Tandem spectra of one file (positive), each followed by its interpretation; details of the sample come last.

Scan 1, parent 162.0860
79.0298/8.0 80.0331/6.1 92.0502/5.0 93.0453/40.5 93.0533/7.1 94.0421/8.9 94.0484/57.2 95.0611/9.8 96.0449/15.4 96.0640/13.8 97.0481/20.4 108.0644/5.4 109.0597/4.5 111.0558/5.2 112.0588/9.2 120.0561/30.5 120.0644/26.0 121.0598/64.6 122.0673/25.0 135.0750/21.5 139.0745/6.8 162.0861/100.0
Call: Composition C8H9N4+; not identified further. The selected precursor is its M+1 isotope peak. Observed at 14 s.

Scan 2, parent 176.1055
82.0532/36.9 93.0453/24.4 94.0531/33.2 95.0609/21.3 108.0686/49.2 120.0557/8.0 134.0715/75.9 135.0792/100.0[C7H12NaO+] 149.0950/5.7[C8H14NaO+] 161.0826/9.3 176.1058/91.0[precursor]
Call: Tentative composition C9H15NNaO+. Another ion of the same compound would help confirm this. Estimated probability 0.85. Observed at 16 s.

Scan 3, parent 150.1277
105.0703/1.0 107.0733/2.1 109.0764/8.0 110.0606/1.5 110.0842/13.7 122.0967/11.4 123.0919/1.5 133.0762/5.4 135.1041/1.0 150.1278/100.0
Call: Composition C10H16N+; not identified further. Observed at 19 s.

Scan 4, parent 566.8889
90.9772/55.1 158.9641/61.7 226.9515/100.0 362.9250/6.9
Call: Likely inorganic or metal-containing ion. Estimated probability 0.80. Observed at 26 s.

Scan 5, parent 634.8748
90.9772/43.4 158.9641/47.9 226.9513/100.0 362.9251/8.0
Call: Likely inorganic or metal-containing ion. Estimated probability 0.80. Observed at 27 s.

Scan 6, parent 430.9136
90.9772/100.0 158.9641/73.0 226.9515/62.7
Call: Reads as salt cluster ion (C6H6O12Na7+). Estimated probability 0.84. Observed at 28 s.

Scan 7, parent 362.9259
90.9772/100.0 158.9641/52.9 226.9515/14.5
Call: Reads as salt cluster ion (C5H5O10Na6+). Estimated probability 0.94. Observed at 29 s.

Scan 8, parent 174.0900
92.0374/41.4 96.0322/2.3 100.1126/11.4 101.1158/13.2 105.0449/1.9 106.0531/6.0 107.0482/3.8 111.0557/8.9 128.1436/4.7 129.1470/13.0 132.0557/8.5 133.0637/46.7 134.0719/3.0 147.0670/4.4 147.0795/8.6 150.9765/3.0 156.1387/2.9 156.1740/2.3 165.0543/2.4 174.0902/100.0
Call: Mass differences fit HCN to 147.0795. Fragments with one fitting formula: 132.0557 C7H6N3+. Observed at 29 s.

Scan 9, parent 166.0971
83.0610/6.7[C4H7N2+] 124.0872/100.0[C6H10N3+] 125.0713/11.4[C6H9N2O+] 125.0824/30.9 148.0869/4.5[C8H10N3+] 149.0708/5.4[C8H9N2O+] 149.0822/6.6 166.0973/41.0[precursor]
Call: Ion C8H12N3O+, likely [M+H]+ of C8H11N3O; structure open. Estimated probability 0.89. Observed at 33 s.
Structure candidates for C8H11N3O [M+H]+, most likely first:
  N-(2,5-dimethylpyrimidin-4-yl)acetamide, CC(=O)Nc1nc(C)ncc1C (in silico) (0.09)
  CC(=O)Nc1cnc(C)nc1C (in silico) (0.04)
  CC(=O)Nc1nc(C)cnc1C (in silico) (0.04)
  none of these (0.83)

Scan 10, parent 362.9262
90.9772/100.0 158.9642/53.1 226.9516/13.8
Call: Reads as salt cluster ion (C5H5O10Na6+). Estimated probability 0.94. Observed at 34 s.

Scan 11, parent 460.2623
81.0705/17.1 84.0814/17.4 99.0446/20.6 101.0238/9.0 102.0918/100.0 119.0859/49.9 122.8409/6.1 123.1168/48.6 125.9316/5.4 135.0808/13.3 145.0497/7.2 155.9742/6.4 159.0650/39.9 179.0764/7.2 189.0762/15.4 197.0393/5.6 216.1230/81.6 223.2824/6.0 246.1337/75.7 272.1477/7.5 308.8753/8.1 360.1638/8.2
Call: Fragments with one fitting formula: 123.1168 C9H15+, 119.0859 C9H11+, 102.0918 C5H12NO+, 101.0238 C4H5O3+, 99.0446 C5H7O2+, 84.0814 C5H10N+, 81.0705 C6H9+. Possible markers: 84.0814 (lysine or pipecolate immonium). Observed at 40 s.

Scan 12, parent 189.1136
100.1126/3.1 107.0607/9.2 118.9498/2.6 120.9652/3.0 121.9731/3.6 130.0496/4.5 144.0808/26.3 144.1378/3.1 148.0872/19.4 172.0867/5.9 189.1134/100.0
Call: Tentative composition C10H13N4+. Observed at 41 s.

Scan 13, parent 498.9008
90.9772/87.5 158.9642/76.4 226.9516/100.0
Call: Reads as salt cluster ion (C7H3O10F6Na6+). Estimated probability 0.96. Observed at 41 s.

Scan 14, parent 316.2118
81.0704/6.0[C6H9+] 84.0814/6.1[C5H10N+] 102.0918/100.0[C5H12NO+] 115.0393/6.3[C5H7O3+] 123.1171/24.2[C9H15+] 128.1072/4.7[C7H14NO+] 159.0653/12.3[C7H11O4+] 176.0918/10.4[C7H14NO4+] 216.1233/42.8[C10H18NO4+] 316.2124/96.8[precursor]
Call: Tentatively COC(=O)CCC(=O)OCCN1C(C)(C)CC(O)CC1(C)C (C16H29NO5, [M+H]+). Estimated probability 0.62. Observed at 42 s.
Structure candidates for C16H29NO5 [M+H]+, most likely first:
  COC(=O)CCC(=O)OCCN1C(C)(C)CC(O)CC1(C)C (0.62)
  C=C(CC(=O)OC)OOCCN1C(C)(C)CC(O)CC1(C)C (0.07)
  COC(=O)CCC(=O)OCCN1C(C)(C)CCC(O)C1(C)C (0.05)
  none of these (0.26)

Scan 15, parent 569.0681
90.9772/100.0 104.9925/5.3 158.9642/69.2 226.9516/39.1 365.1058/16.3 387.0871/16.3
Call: Likely inorganic or metal-containing ion. A better scan would help confirm this. Estimated probability 0.74. Observed at 43 s.

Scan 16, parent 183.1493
85.0653/7.7[C5H9O+] 98.9848/4.4 100.9573/7.4 101.0717/4.4[C4H9N2O+] 113.9640/47.0 118.9677/30.9 124.0871/10.0 125.0713/15.6[C6H9N2O+] 131.9744/8.1 141.9584/8.1 141.9834/9.1 142.0978/4.7 156.1384/100.0[C9H18NO+] 159.9696/4.8 183.1485/14.0[precursor]
Call: Tentative composition C10H19N2O+. Estimated probability 0.57. Observed at 44 s.

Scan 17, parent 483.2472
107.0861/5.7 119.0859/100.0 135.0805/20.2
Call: Fragments with one fitting formula: 119.0859 C9H11+, 107.0861 C8H11+. Observed at 46 s.

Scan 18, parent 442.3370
99.0807/4.6[C6H11O+] 115.0757/11.0[C6H11O2+] 117.0914/100.0[C6H13O2+] 119.0858/10.8[C9H11+] 175.1331/43.7[C9H19O3+] 233.1748/14.9[C12H25O4+] 251.1850/6.4[C12H27O5+] 425.3115/13.4[C21H45O8+]
Call: [M+NH4]+ of C21H44O8; probably PPG (7), CC(O)COC(C)COC(C)COC(C)COC(C)COC(C)COC(C)CO or a near isomer. Estimated probability 0.87. Observed at 47 s.
Structure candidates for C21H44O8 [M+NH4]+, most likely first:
  PPG (7), CC(O)COC(C)COC(C)COC(C)COC(C)COC(C)COC(C)CO (0.38)
  CC(O)COCC(C)OCC(C)OCC(C)OCC(C)OCC(C)OCC(C)O (0.04)
  none of these (0.58)

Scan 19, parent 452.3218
89.0603/87.3[C4H9O2+] 101.0966/7.7[C6H13O+] 107.0707/18.5[C4H11O3+] 111.0444/16.5[C6H7O2+] 145.1224/61.0[C8H17O2+] 155.0704/100.0[C8H11O3+] 157.0860/16.4[C8H13O3+] 163.1329/84.9[C8H19O3+] 173.0810/15.3[C8H13O4+] 217.1072/31.4[C10H17O5+] 255.1592/21.0 261.1331/12.1 273.1696/9.1 317.1959/45.5
Call: [M+NH4]+ of C22H42O8, probably Bis[2-(2-butoxyethoxy)ethyl] hexandioate, CCCCOCCOCCOC(=O)CCCCC(=O)OCCOCCOCCCC. Estimated probability 0.71. Observed at 47 s.
Structure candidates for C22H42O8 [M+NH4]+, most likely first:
  Bis[2-(2-butoxyethoxy)ethyl] hexandioate, CCCCOCCOCCOC(=O)CCCCC(=O)OCCOCCOCCCC (0.71)
  bis[2-(2-butoxyethoxy)ethyl] 2-propylpropanedioate, CCCCOCCOCCOC(=O)C(CCC)C(=O)OCCOCCOCCCC (0.03)
  none of these (0.26)

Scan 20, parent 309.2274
79.0552/12.9[C6H7+] 81.0705/35.7[C6H9+] 85.0658/8.7[C5H9O+] 93.0707/28.5[C7H9+] 95.0862/25.1[C7H11+] 99.0813/13.3[C6H11O+] 107.0864/17.9[C8H11+] 109.1024/10.1[C8H13+] 117.0913/100.0[C6H13O2+] 119.0862/10.7[C9H11+] 121.1015/24.9[C9H13+] 125.0961/23.6[C8H13O+] 133.1020/11.1[C10H13+] 135.1171/26.5[C10H15+] 145.1014/9.6[C11H13+] 147.1179/18.8[C11H15+] 149.1331/9.7[C11H17+] 161.1325/10.0[C12H17+] 171.1174/9.5 175.1340/15.4[C9H19O3+] 259.2062/8.9 277.2177/36.1
Call: Ion C15H33O6+, likely [M+H]+ of C15H32O6; structure open. A better scan would help confirm this. Estimated probability 0.88. Observed at 48 s.
Structure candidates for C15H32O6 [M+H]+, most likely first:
  OCCCOCCCOCCCOCCCOCCCO (0.08)
  PPG (5), CC(O)COC(C)COC(C)COC(C)COC(C)CO (0.04)
  none of these (0.88)

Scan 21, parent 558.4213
99.0807/4.8[C6H11O+] 115.0758/15.2[C6H11O2+] 117.0914/100.0[C6H13O2+] 175.1331/39.0[C9H19O3+] 233.1744/11.4[C12H25O4+] 291.2167/5.8[C15H31O5+] 541.3992/4.8[C27H57O10+]
Call: [M+NH4]+ of C27H56O10; a weak lead is PPG (9), CC(O)COC(C)COC(C)COC(C)COC(C)COC(C)COC(C)COC(C)COC(C)CO or something close to it. Estimated probability 0.66. Observed at 48 s.
Structure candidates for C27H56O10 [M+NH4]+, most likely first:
  PPG (9), CC(O)COC(C)COC(C)COC(C)COC(C)COC(C)COC(C)COC(C)COC(C)CO (0.34)
  none of these (0.66)

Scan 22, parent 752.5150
87.0447/27.4[C4H7O2+] 89.0603/100.0[C4H9O2+] 121.0651/21.7[C8H9O+] 131.0703/8.9[C6H11O3+] 133.0862/65.5[C6H13O3+] 135.0806/4.4[C9H11O+] 147.0807/15.9[C10H11O+] 149.0960/6.0[C10H13O+] 163.1125/4.2[C11H15O+] 165.0915/8.0[C10H13O2+] 175.0971/6.1[C8H15O4+] 177.1125/14.4[C8H17O4+] 233.1902/31.9[C16H25O+] 277.2163/38.3[C18H29O2+] 321.2427/5.5[C20H33O3+] 735.4896/6.7[C38H71O13+] 752.5173/6.0[precursor]
Call: Tentatively CC(C)(C)CC(C)(C)c1ccc(OCCOCCOCCOCCOCCOCCOCCOCCOCCOCCOCCOCCO)cc1 (C38H70O13, [M+NH4]+). Estimated probability 0.59. Observed at 51 s.
Structure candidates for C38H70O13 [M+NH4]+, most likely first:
  CC(C)(C)CC(C)(C)c1ccc(OCCOCCOCCOCCOCCOCCOCCOCCOCCOCCOCCOCCO)cc1 (0.59)
  CCCCCCCCc1ccc(OCCOCCOCCOCCOCCOCCOCCOCCOCCOCCOCCOCCO)cc1 (0.08)
  none of these (0.33)

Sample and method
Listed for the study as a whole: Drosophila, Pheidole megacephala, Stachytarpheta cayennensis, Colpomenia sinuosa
Mass spectrometer: Q Exactive
Preparation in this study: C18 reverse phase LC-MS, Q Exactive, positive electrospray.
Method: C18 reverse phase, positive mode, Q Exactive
Latitude and longitude as deposited: 21.64 N, 158.06 W
Extract: methanol-water (7:3)
Title: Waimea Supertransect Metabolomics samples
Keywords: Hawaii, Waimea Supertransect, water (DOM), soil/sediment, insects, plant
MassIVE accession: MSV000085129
